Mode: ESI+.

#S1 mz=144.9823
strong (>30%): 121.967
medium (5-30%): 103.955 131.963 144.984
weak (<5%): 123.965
Reads as inorganic or metal-containing ion. Retention time: 823 s.

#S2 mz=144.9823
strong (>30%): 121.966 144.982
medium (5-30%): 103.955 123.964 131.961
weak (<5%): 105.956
Reads as inorganic or metal-containing ion. Retention time: 825 s.

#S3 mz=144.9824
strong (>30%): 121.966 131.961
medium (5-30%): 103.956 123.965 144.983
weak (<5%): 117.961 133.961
Reads as inorganic or metal-containing ion. Retention time: 826 s.

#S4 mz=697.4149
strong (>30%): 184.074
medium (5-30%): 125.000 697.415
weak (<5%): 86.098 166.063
Tentative formulas, best first: C35H62NaO12+ 0.40. Retention time: 826 s.

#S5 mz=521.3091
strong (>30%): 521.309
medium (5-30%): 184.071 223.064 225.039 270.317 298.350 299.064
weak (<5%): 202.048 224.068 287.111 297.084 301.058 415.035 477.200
Unassigned. Retention time: 827 s.

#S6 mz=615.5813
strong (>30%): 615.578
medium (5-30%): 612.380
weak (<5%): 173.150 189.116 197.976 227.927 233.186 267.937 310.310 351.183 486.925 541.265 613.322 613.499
Best ion formula, uncertain: C38H76N2NaO2+. This ion alone may not settle the call. Retention time: 832 s.

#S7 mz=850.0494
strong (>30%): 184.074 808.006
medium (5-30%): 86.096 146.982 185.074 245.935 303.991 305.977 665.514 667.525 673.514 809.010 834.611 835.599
Precursor loses C3H6 to 808.006. Small ions: 86.096 C5H12N+. Retention time: 834 s.

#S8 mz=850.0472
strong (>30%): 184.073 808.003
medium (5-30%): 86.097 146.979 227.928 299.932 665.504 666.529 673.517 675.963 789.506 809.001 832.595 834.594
Precursor loses C3H6 to 808.003. Small ions: 86.097 C5H12N+. Retention time: 837 s.

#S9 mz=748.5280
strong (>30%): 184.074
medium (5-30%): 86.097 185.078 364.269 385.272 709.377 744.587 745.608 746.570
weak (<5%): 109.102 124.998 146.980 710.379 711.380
Best ion formula, uncertain: C43H75NO7P+. Retention time: 838 s.
Peaks:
86.097 = C5H12N+
184.074 = C5H15NO4P+
385.272 = C18H42O6P+

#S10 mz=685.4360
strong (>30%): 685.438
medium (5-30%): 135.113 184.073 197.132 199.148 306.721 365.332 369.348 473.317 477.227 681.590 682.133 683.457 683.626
Small ions: 135.113 C5H15N2O2+. Retention time: 841 s.

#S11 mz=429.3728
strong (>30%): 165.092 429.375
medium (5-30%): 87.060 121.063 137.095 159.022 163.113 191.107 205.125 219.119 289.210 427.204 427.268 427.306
Composition C29H49O2+; not identified further. Retention time: 847 s.

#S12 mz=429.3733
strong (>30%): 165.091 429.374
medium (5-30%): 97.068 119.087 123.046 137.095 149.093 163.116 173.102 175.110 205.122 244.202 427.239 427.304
Best ion formula, uncertain: C29H49O2+. Retention time: 850 s.

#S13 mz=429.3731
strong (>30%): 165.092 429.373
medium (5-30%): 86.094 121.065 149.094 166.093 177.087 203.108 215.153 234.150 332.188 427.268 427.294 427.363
Composition C29H49O2+; not identified further. Retention time: 851 s.

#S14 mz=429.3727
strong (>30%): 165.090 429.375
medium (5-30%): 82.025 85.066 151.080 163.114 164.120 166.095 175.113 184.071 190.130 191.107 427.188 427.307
Best ion formula, uncertain: C29H49O2+. Retention time: 852 s.

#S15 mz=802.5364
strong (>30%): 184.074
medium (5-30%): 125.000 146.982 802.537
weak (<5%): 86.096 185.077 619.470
Best ion formula, uncertain: C44H78NNaO8P+. Likely class: Glycerophospholipids. Retention time: 854 s.
Peaks:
86.096 = C5H12N+
146.982 = C2H5NaO4P+
802.537 = C44H78NNaO8P+ precursor

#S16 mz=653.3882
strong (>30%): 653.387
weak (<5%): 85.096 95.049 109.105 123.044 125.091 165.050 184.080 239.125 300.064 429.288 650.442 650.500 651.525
Reads as siloxane background ion. This scan alone may not settle the call. Retention time: 855 s.

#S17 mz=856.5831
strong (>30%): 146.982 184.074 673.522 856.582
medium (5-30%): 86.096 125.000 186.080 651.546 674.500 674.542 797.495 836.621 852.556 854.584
Best ion formula, uncertain: C48H84NNaO8P+. Likely class: Glycerophospholipids. Retention time: 855 s.
Peaks:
86.096 = C5H12N+
146.982 = C2H5NaO4P+
673.522 = C45H69O4+
856.582 = C48H84NNaO8P+ precursor

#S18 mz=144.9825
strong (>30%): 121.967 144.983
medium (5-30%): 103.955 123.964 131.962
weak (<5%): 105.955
Reads as inorganic or metal-containing ion. Retention time: 856 s.

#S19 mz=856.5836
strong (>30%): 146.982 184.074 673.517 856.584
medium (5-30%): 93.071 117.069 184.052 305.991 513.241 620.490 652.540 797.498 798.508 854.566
Ion C50H83NO8P+, likely [M+H]+ of C50H82NO8P; structure open. This scan alone may not settle the call. Retention time: 856 s.
Peaks:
93.071 = C7H9+
117.069 = C9H9+
184.074 = C5H15NO4P+
513.241 = C29H38O6P+
673.517 = C38H74O7P+
798.508 = C46H73NO8P+
856.584 = C50H83NO8P+ precursor

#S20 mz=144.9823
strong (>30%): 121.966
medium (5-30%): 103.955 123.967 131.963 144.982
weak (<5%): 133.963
Reads as inorganic or metal-containing ion. Retention time: 858 s.

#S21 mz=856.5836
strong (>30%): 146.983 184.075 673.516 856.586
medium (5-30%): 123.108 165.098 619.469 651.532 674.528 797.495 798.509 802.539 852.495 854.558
Best ion formula, uncertain: C50H83NO8P+. Retention time: 865 s.

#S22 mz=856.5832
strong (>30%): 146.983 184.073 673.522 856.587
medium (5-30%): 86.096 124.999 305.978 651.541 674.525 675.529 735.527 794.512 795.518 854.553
Tentatively the lipid PC 42:9 (C50H82NO8P, [M+H]+). This scan alone may not settle the call. Retention time: 866 s.
Peaks:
86.096 = C5H12N+
124.999 = C2H6O4P+
184.073 = C9H12O4+•
651.541 = C46H69NO+•
673.522 = C45H69O4+
735.527 = C49H69NO4+•
794.512 = C47H73NO7P+
856.587 = C50H83NO8P+ precursor

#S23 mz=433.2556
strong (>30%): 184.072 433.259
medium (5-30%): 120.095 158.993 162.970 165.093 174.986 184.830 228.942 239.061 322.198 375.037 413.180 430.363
No confident match or formula. Retention time: 869 s.

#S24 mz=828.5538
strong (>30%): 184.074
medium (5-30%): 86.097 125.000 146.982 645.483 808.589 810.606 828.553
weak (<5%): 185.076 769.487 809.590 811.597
Likely the lipid PC 40:9 (C48H78NO8P, [M+H]+). Retention time: 873 s.
Peaks:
86.097 = C5H12N+
125.000 = C2H6O4P+
184.074 = C5H15NO4P+
828.553 = C48H79NO8P+ precursor

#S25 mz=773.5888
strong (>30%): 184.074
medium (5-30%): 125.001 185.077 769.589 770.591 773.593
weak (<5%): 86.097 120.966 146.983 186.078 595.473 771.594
Best ion formula, uncertain: C43H83NO8P+. Retention time: 874 s.

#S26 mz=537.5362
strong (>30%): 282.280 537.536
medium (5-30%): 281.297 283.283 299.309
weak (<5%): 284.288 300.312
Ion C34H69N2O2+, likely [M+H]+ of C34H68N2O2; structure open. This scan alone may not settle the call. Retention time: 875 s.
Peaks:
282.280 = C18H36NO+
537.536 = C34H69N2O2+ precursor
Structure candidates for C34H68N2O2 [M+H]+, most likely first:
0.23 N-[2-(hexadecanoylamino)ethyl]hexadecanamide, CCCCCCCCCCCCCCCC(=O)NCCNC(=O)CCCCCCCCCCCCCCC
0.04 2-hexyl-N-[2-(2-hexyldecanoylamino)ethyl]decanamide, CCCCCCCCC(CCCCCC)C(=O)NCCNC(=O)C(CCCCCC)CCCCCCCC
0.73 not listed

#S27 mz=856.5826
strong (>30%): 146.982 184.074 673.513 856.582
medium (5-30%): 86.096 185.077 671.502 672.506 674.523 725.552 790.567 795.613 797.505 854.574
Likely the lipid PC 40:6 (C48H84NO8P, [M+Na]+). This scan alone may not settle the call. Retention time: 877 s.
Peaks:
86.096 = C5H12N+
146.982 = C2H5NaO4P+
856.582 = C48H84NNaO8P+ precursor

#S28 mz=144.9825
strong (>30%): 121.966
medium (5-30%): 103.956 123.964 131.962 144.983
Best ion formula, uncertain: C5H2N2NaS+. The call may need more than this one scan. Much of the strong signal is not assigned to this ion. Retention time: 879 s.

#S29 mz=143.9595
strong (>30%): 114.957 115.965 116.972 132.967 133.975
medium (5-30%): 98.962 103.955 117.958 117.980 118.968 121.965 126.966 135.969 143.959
Reads as inorganic or metal-containing ion. Retention time: 882 s.

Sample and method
Sample origin: Homo sapiens
Acquired on: maXis 4G
Preparation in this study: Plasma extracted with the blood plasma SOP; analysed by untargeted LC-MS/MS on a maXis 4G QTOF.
Clinical group: healthy
Material: blood plasma
Title: Nobel twin study blood plasma
Accession: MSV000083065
